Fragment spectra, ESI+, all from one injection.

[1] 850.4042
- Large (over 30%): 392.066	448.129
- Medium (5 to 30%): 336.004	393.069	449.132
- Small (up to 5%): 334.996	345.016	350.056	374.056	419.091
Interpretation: Tentative composition C46H60NO14+. Another ion of the same compound would help confirm this. RT 333 s.

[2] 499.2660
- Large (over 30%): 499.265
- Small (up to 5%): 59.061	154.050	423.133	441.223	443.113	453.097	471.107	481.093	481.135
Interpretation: Tentative composition C27H40NaO7+. A better scan would help confirm this. RT 340 s.

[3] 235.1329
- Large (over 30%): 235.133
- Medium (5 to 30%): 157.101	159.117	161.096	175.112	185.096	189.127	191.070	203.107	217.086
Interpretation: Likely formula C14H18O3 ([M+H]+, ion C14H19O3+). RT 346 s.
Structure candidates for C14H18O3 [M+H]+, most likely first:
  Phomenin B, CC=C(C)C=C(C)c1cc(OC)c(C)c(=O)o1, p=0.28
  CC=C(C)C=C(C)c1oc(=O)cc(OC)c1C, p=0.14
  CCC=C(C)C=Cc1cc(OC)c(C)c(=O)o1, p=0.04
  something else, p=0.54
Peak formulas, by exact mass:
  235.133 = precursor
  203.107 = C13H15O2+
  191.070 = C11H11O3+
  189.127 = C13H17O+
  185.096 = C13H13O+
  175.112 = C12H15O+
  161.096 = C11H13O+
  159.117 = C12H15+
  157.101 = C12H13+

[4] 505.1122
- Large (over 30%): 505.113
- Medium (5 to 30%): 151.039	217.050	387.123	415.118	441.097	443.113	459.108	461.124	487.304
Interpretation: Likely formula C27H20O10 ([M+H]+, ion C27H21O10+). RT 331 s.
Peak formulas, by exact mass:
  505.113 = precursor
  461.124 = C26H21O8+
  459.108 = C26H19O8+
  443.113 = C26H19O7+
  441.097 = C26H17O7+
  415.118 = C25H19O6+
  387.123 = C24H19O5+
  217.050 = C12H9O4+
  151.039 = C8H7O3+

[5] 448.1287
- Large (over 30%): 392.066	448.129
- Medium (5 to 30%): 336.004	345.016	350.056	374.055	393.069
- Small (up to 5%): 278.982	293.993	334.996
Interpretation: Likely metal adduct ion. RT 329 s.

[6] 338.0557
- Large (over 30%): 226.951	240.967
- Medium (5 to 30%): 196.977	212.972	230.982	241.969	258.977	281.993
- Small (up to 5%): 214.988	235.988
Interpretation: Likely inorganic or metal-containing ion. RT 329 s.

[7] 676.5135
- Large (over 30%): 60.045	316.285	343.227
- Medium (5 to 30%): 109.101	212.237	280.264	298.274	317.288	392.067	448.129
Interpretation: Fragments with one fitting formula: 109.101 C8H13+, 60.045 C2H6NO+. Ranked ion formulas (unconfirmed): C40H70NO7+ 0.31. RT 342 s.

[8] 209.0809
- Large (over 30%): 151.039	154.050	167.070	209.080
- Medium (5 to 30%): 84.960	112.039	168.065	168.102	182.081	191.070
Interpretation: Likely formula C11H12O4 ([M+H]+, ion C11H13O4+). RT 321 s.

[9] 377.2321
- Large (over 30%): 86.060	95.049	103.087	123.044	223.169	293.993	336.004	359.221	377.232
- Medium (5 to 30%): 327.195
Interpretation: Likely formula C22H32O5 ([M+H]+, ion C22H33O5+). Likely class: Prenol lipids. RT 343 s.
Peak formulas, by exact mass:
  377.232 = precursor
  359.221 = C22H31O4+
  327.195 = C21H27O3+
  223.169 = C14H23O2+
  123.044 = C7H7O2+
  95.049 = C6H7O+

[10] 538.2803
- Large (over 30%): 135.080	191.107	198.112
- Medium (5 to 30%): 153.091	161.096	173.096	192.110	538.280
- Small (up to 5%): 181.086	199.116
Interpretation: Ranked ion formulas (unconfirmed): C31H40NO7+ 0.80. If C31H40NO7+: main product ions: 198.112 C10H16NO3+, 191.107 C12H15O2+, 181.086 C10H13O3+, 173.096 C12H13O+, 161.096 C11H13O+, 153.091 C9H13O2+, 135.080 C9H11O+. RT 339 s.

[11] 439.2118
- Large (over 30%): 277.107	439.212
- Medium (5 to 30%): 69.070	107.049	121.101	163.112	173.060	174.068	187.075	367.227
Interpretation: Likely formula C26H30O6 ([M+H]+, ion C26H31O6+). RT 321 s.
Structure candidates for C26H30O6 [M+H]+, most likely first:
  CCC(C)C=CC=CC=CC(=O)C=C(O)C1=C2CC3=C(COC(C)C3)C(=O)C2(C)OC1=O (in silico), p=0.10
  something else, p=0.90
Peak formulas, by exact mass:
  439.212 = precursor
  367.227 = C24H31O3+
  277.107 = C15H17O5+
  187.075 = C12H11O2+
  174.068 = C11H10O2+•
  173.060 = C11H9O2+
  163.112 = C11H15O+
  121.101 = C9H13+
  107.049 = C7H7O+
  69.070 = C5H9+

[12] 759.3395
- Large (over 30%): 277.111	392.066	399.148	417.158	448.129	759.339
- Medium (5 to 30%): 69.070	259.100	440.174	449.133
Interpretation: Fragments with one fitting formula: 69.070 C5H9+. RT 321 s.

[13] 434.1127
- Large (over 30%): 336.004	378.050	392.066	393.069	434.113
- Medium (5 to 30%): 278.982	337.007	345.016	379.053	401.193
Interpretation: Neutral losses: C3H6 to 392.066, C4H8 to 378.050. RT 328 s.

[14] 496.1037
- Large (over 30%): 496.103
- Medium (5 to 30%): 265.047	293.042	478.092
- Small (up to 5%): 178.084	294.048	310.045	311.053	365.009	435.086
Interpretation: Neutral losses: H2O to 478.092. Ranked ion formulas (unconfirmed): C23H23NNaO8S+ 0.74. Top candidate: [M+Na]+ of C23H23NO8S. If C23H23NNaO8S+: fragment formulas: 478.092 C23H21NNaO7S+, 435.086 C22H20NaO6S+, 365.009 C17H10NaO6S+, 265.047 C14H10NaO4+, 178.084 C8H13NNaO2+. RT 325 s.

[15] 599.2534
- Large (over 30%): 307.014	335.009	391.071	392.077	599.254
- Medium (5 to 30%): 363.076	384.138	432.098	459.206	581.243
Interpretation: Neutral losses: H2O to 581.243. Ranked ion formulas (unconfirmed): C30H39N4O7S+ 0.25. RT 335 s.

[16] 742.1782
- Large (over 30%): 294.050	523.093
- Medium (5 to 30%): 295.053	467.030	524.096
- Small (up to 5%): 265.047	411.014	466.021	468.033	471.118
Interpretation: Ranked ion formulas (unconfirmed): C22H42NNaO23P+ 0.17. RT 326 s.

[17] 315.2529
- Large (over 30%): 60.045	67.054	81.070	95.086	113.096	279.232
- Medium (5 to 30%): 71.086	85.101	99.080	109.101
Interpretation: Composition C18H35O4+; not identified further. RT 345 s.
Peak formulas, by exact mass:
  279.232 = C18H31O2+
  113.096 = C7H13O+
  109.101 = C8H13+
  99.080 = C6H11O+
  95.086 = C7H11+
  85.101 = C6H13+
  81.070 = C6H9+
  71.086 = C5H11+
  67.054 = C5H7+

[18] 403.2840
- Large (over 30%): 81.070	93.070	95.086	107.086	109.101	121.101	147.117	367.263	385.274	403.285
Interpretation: Tentatively terpestacin, CC1=CCC2(C)C(=O)C(O)=C(C(C)CO)C2CC=C(C)C(O)CCC(C)=CCC1 (C25H38O4, [M+H]+). RT 334 s.
Structure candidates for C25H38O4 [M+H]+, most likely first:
  terpestacin, CC1=CCC2(C)C(=O)C(O)=C(C(C)CO)C2CC=C(C)C(O)CCC(C)=CCC1, p=0.51
  something else, p=0.49
Peak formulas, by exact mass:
  403.285 = precursor
  385.274 = C25H37O3+
  367.263 = C25H35O2+
  147.117 = C11H15+
  121.101 = C9H13+
  109.101 = C8H13+
  107.086 = C8H11+
  95.086 = C7H11+
  93.070 = C7H9+
  81.070 = C6H9+

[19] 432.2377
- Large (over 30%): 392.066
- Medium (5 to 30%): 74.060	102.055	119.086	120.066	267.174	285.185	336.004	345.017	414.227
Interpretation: Likely formula C24H33NO6 ([M+H]+, ion C24H34NO6+). Some main peaks are unassigned, so the spectrum may be mixed. RT 330 s.

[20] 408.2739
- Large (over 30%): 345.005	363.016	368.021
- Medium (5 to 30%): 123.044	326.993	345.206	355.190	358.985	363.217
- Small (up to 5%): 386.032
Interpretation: Composition C23H38NO5+; not identified further. A better scan would help confirm this. Some main peaks are unassigned, so the spectrum may be mixed. RT 324 s.

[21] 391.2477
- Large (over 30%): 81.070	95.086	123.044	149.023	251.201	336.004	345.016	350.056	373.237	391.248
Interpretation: Likely formula C23H34O5 ([M+H]+, ion C23H35O5+). RT 346 s.
Peak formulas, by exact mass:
  391.248 = precursor
  373.237 = C23H33O4+
  251.201 = C16H27O2+
  149.023 = C8H5O3+
  123.044 = C7H7O2+
  95.086 = C7H11+
  81.070 = C6H9+

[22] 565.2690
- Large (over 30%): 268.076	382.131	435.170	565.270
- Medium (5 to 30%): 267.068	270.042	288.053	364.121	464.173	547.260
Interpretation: Neutral losses: H2O to 547.260. Ranked ion formulas (unconfirmed): C35H37N2O5+ 0.66; C27H41N4O7S+ 0.10. Top candidate: [M+H]+ of C35H36N2O5. If C35H37N2O5+: peaks explained: 547.260 C35H35N2O4+, 435.170 C28H23N2O3+, 268.076 C19H10NO+. RT 345 s.

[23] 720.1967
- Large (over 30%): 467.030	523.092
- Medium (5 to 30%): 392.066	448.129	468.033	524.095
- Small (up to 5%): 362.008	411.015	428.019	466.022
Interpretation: No annotation. RT 325 s.

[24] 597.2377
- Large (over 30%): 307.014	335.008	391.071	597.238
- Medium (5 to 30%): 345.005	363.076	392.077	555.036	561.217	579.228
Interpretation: Neutral losses: H2O to 579.228, 2 H2O to 561.217. Ranked ion formulas (unconfirmed): C30H37N4O7S+ 0.16. RT 324 s.

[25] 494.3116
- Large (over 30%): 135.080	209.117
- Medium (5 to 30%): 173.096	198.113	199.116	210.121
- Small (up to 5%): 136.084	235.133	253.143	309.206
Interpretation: Likely CCCCOCCOCC(O)COc1ccc(C(C)(C)c2ccc(OCC(O)CO)cc2)cc1 (C27H40O7, [M+NH4]+). Likely class: Benzene and substituted derivatives. RT 339 s.
Structure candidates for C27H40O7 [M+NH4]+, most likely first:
  CCCCOCCOCC(O)COc1ccc(C(C)(C)c2ccc(OCC(O)CO)cc2)cc1, p=0.77
  something else, p=0.23
Peak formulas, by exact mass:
  309.206 = C18H29O4+
  209.117 = C12H17O3+ from *C(C)(C)c1ccc(OCC(O)CO)cc1
  198.113 = C10H16NO3+
  173.096 = C12H13O+
  135.080 = C9H11O+

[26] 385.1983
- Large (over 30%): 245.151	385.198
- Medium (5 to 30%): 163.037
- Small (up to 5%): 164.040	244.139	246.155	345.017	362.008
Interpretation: Likely formula C21H30O5 ([M+Na]+, ion C21H30NaO5+). RT 323 s.
Structure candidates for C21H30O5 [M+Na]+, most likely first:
  Talarolutin A, CC1CC(=O)C2=C(O1)OC1(C)CCC3C(C)(C)C(O)CC(=O)C3(C)C1C2, p=0.06
  CC1CC(=O)C2=C(O1)OC1(C)CCC3(O)C(C)(C)CCC(=O)C3(C)C1C2, p=0.04
  something else, p=0.90
Peak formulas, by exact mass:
  385.198 = precursor
  245.151 = C14H22NaO2+
  163.037 = C7H8NaO3+

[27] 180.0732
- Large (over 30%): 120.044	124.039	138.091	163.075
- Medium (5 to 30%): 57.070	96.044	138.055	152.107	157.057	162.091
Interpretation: Fragments with one fitting formula: 96.044 C5H6NO+, 57.070 C4H9+. RT 330 s.

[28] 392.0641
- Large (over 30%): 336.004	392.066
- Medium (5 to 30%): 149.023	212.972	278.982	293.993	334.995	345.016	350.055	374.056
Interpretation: Unassigned. RT 323 s.

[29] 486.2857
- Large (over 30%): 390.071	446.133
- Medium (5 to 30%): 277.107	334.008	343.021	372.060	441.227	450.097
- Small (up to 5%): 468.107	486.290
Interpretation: Tentative composition C28H40NO6+. A better scan would help confirm this. Some main peaks are unassigned, so the spectrum may be mixed. RT 339 s.

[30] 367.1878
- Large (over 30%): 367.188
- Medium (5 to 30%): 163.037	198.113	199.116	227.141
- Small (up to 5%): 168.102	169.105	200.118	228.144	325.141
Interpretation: Tentative composition C21H28NaO4+. RT 340 s.
Peak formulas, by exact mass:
  367.188 = precursor
  325.141 = C18H22NaO4+
  227.141 = C14H20NaO+
  163.037 = C7H8NaO3+

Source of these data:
Organism or sample type: Alternaria
Instrument: Q Exactive
Study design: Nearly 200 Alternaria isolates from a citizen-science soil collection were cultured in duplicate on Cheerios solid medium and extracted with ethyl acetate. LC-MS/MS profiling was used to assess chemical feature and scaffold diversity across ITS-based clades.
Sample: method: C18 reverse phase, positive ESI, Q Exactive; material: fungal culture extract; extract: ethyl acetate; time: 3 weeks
Study: Chemical and Genetic Fungal Diversity
Keywords: LCMS, ALTERNARIA
MassIVE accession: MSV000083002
